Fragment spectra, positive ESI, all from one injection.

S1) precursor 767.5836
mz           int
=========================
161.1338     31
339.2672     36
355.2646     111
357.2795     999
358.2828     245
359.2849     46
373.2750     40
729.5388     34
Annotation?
Peaks explained: 357.2795 C24H37O2+, 355.2646 C24H35O2+. [M+H]+ of C48H78O7; a weak lead is CC(CCC(=O)OC1CCC2(C)C(CCC3C2CC(O)C2(C)C(C(C)CCC(=O)O)CCC32)C1)C1CCC2C3CCC4CC(O)CCC4(C)C3CC(O)C12C or something close to it. Class: Steroids and steroid derivatives. (p = 0.52). Eluted at 506 s.
Possible structures for C48H78O7 [M+H]+ (probability): CC(CCC(=O)OC1CCC2(C)C(C1)CC(O)C1C2CCC2(C)C(C(C)CCC(=O)O)CCC12)C1CCC2C3C(O)CC4CC(O)CCC4(C)C3CCC12C, p=0.12; CC(CCC(=O)OC1CCC2(C)C(CCC3C2CC(O)C2(C)C(C(C)CCC(=O)O)CCC32)C1)C1CCC2C3CCC4CC(O)CCC4(C)C3CC(O)C12C, p=0.08; CC(CCC(=O)O)C1CCC2C3C(O)CC4CC(OC(=O)CCC(C)C5CCC6C7CCC8CC(O)CCC8(C)C7CC(O)C56C)CCC4(C)C3CCC12C, p=0.03; CC(CCC(=O)OC1CCC2(C)C(C1)CC(O)C1C2CCC2(C)C(C(C)CCC(=O)O)CCC12)C1CCC2C3CC(O)C4CC(O)CCC4(C)C3CCC12C, p=0.03; CC(CCC(=O)OC1CC2CC(O)CCC2(C)C2CCC3(C)C(C(C)CCC(=O)O)CCC3C12)C1CCC2C3C(O)CC4CC(O)CCC4(C)C3CCC12C, p=0.03; not listed, p=0.71

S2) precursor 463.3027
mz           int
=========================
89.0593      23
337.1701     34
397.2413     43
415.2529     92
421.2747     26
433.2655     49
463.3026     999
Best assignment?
Ion formula probably C25H44NaO6+. This scan alone may not settle the call. Eluted at 415 s.

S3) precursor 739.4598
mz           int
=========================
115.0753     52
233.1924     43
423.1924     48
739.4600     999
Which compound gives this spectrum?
Ion formula probably C38H68NaO12+. Another ion of the same compound would help confirm this. Eluted at 456 s.

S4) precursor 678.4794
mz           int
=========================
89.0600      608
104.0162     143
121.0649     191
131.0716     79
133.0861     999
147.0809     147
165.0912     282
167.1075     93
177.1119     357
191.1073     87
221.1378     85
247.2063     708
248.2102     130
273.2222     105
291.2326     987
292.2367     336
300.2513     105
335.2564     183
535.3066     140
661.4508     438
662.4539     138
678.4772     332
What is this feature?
Assigned ions: 291.2326 C19H31O2+, 247.2063 C17H27O+, 133.0861 C6H13O3+. [M+NH4]+ of C35H64O11; a weak lead is CCCCCCCCCc1ccc(OCCOCCOCCOCCOCCOCCOCCOCCOCCOCCO)cc1 or something close to it. (p = 0.50). Eluted at 418 s.
Possible structures for C35H64O11 [M+NH4]+ (probability): CCCCCCCCCc1ccc(OCCOCCOCCOCCOCCOCCOCCOCCOCCOCCO)cc1, p=0.27; CCCCCCC(C)(C)c1ccc(OCCOCCOCCOCCOCCOCCOCCOCCOCCOCCO)cc1, p=0.16; CC(C)CC(C)CC(C)c1ccc(OCCOCCOCCOCCOCCOCCOCCOCCOCCOCCO)cc1, p=0.04; not listed, p=0.53

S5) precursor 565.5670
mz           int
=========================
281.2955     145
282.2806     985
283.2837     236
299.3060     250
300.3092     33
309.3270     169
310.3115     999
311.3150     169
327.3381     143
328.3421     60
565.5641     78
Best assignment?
Main product ions: 310.3115 C20H40NO+, 299.3060 C18H39N2O+. Likely N-[2-(hexadecanoylamino)ethyl]octadecanamide, CCCCCCCCCCCCCCCCCC(=O)NCCNC(=O)CCCCCCCCCCCCCCC or a close isomer (C36H72N2O2, [M+H]+). Class: Fatty Acyls. (p = 0.73). Eluted at 567 s.
Possible structures for C36H72N2O2 [M+H]+ (probability): N-[2-(hexadecanoylamino)ethyl]octadecanamide, CCCCCCCCCCCCCCCCCC(=O)NCCNC(=O)CCCCCCCCCCCCCCC, p=0.73; not listed, p=0.27

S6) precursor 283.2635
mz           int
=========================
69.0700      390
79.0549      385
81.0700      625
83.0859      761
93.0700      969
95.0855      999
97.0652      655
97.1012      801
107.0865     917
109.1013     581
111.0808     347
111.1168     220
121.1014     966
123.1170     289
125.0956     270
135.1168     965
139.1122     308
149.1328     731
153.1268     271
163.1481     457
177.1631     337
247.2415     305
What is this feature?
Likely formula C18H34O2 ([M+H]+, ion C18H35O2+). Class: Fatty Acyls. (p = 0.86). Eluted at 421 s.

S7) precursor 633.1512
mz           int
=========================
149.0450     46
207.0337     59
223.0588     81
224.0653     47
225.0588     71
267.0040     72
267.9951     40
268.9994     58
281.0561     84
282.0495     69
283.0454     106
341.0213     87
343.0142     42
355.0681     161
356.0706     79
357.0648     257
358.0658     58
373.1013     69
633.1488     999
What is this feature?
Reads as siloxane background ion. This scan alone may not settle the call. (p = 0.93). Eluted at 531 s.

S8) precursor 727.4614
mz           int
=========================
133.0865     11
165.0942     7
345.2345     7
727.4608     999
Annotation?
Ion formula probably C37H68NaO12+. Another ion of the same compound would help confirm this. Eluted at 419 s.

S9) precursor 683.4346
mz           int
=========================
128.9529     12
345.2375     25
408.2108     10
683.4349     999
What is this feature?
Ion formula probably C35H64NaO11+. Another ion of the same compound would help confirm this. Eluted at 420 s.

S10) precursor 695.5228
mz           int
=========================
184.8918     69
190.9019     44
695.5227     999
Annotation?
Ion formula probably C42H72NaO6+. This scan alone may not settle the call. Eluted at 560 s.

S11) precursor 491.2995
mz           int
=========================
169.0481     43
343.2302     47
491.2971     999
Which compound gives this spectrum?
Composition C26H44NaO7+; not identified further. This scan alone may not settle the call. Eluted at 434 s.

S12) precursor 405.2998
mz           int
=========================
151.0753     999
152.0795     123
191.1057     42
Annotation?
[M+H]+ of C25H40O4; a weak lead is 11'-Carboxy-gamma-chromanol, Cc1c(O)cc2c(c1C)OC(C)(CCCC(C)CCCC(C)CCC(=O)O)CC2 or something close to it. (p = 0.68). Eluted at 446 s.
Possible structures for C25H40O4 [M+H]+ (probability): 11'-Carboxy-gamma-chromanol, Cc1c(O)cc2c(c1C)OC(C)(CCCC(C)CCCC(C)CCC(=O)O)CC2, p=0.68; not listed, p=0.32

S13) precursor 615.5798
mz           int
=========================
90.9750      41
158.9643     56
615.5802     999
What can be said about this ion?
Reads as inorganic or metal-containing ion. This scan alone may not settle the call. (p = 0.78). Eluted at 699 s.

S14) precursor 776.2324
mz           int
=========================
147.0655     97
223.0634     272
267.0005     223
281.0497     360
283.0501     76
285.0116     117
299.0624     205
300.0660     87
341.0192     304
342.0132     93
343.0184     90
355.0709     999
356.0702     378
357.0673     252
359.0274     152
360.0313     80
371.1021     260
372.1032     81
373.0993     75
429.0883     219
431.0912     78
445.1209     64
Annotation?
Low-mass fragments fit 147.0655 C6H11O4+. Eluted at 584 s.

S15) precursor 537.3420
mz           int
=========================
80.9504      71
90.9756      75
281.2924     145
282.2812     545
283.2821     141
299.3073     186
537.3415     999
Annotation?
Ion formula probably C30H49O8+. This scan alone may not settle the call. Some main peaks are unassigned, so the spectrum may be mixed. Eluted at 706 s.

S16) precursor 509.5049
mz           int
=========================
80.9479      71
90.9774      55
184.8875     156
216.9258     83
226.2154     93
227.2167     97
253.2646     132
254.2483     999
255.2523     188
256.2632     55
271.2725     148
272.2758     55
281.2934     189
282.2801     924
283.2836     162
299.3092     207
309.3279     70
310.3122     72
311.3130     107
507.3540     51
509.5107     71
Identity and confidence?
[M+H]+ of C32H64N2O2; a weak lead is N-[2-(tetradecanoylamino)ethyl]hexadecanamide, CCCCCCCCCCCCCCCC(=O)NCCNC(=O)CCCCCCCCCCCCC or something close to it. This scan alone may not settle the call. (p = 0.68). Eluted at 629 s.
Possible structures for C32H64N2O2 [M+H]+ (probability): N-[2-(tetradecanoylamino)ethyl]hexadecanamide, CCCCCCCCCCCCCCCC(=O)NCCNC(=O)CCCCCCCCCCCCC, p=0.68; not listed, p=0.32

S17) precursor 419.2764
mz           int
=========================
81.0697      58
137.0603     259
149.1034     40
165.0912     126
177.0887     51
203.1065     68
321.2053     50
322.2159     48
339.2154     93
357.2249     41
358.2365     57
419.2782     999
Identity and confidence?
Ion formula probably C23H40NaO5+. This scan alone may not settle the call. (p = 0.71). Eluted at 425 s.

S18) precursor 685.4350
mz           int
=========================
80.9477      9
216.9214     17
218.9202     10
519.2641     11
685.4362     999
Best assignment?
Composition C42H63NaO4P+; not identified further. Another ion of the same compound would help confirm this. Eluted at 651 s.

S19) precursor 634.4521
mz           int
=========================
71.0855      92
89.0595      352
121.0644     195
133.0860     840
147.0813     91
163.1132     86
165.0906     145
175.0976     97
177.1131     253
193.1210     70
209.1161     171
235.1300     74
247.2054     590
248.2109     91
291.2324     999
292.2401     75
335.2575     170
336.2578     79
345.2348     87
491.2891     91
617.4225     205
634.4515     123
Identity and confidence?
[M+NH4]+ of C33H60O10; best candidate, uncertain: Nonoxynol-9, CCCCCCCCCc1ccc(OCCOCCOCCOCCOCCOCCOCCOCCOCCO)cc1. Class: Phenol ethers. (p = 0.53). Eluted at 420 s.
Possible structures for C33H60O10 [M+NH4]+ (probability): Nonoxynol-9, CCCCCCCCCc1ccc(OCCOCCOCCOCCOCCOCCOCCOCCOCCO)cc1, p=0.53; CCC(C)CCC(CC)c1ccc(OCCOCCOCCOCCOCCOCCOCCOCCOCCO)cc1, p=0.07; CCC(C)CC(C)(CC)c1ccc(OCCOCCOCCOCCOCCOCCOCCOCCOCCO)cc1, p=0.06; CCCCCCC(C)(C)c1ccc(OCCOCCOCCOCCOCCOCCOCCOCCOCCO)cc1, p=0.05; not listed, p=0.29

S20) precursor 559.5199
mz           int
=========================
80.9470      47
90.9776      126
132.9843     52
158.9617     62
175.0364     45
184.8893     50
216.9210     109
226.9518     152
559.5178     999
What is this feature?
Reads as inorganic or metal-containing ion. (p = 0.80). Eluted at 649 s.

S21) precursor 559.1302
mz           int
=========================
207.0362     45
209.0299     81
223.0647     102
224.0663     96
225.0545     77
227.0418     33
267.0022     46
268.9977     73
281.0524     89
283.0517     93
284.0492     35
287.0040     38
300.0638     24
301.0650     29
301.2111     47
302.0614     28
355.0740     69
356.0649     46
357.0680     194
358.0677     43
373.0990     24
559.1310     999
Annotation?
Reads as siloxane background ion. This scan alone may not settle the call. (p = 0.92). Eluted at 495 s.

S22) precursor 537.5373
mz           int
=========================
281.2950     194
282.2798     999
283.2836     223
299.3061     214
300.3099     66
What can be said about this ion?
Main product ions: 299.3061 C18H39N2O+, 282.2798 C18H36NO+, 281.2950 C18H37N2+. [M+H]+ of C34H68N2O2; a weak lead is N-[2-(hexadecanoylamino)ethyl]hexadecanamide, CCCCCCCCCCCCCCCC(=O)NCCNC(=O)CCCCCCCCCCCCCCC or something close to it. Class: Fatty Acyls. (p = 0.68). Eluted at 677 s.
Possible structures for C34H68N2O2 [M+H]+ (probability): N-[2-(hexadecanoylamino)ethyl]hexadecanamide, CCCCCCCCCCCCCCCC(=O)NCCNC(=O)CCCCCCCCCCCCCCC, p=0.68; not listed, p=0.32

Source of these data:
Species: Homo sapiens
Mass spectrometer: maXis
Preparation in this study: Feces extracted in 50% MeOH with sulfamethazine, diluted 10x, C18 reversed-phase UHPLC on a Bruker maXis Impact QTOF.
This injection: method: C18 RP-UHPLC, Bruker maXis Impact; treatment: with buffer; material: feces; clinical group: HIV infection with opioid and methamphetamine addiction; extract: 50% methanol
Study: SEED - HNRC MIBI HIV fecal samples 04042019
Keywords: CMI, SEED, HIV, fecal, Human
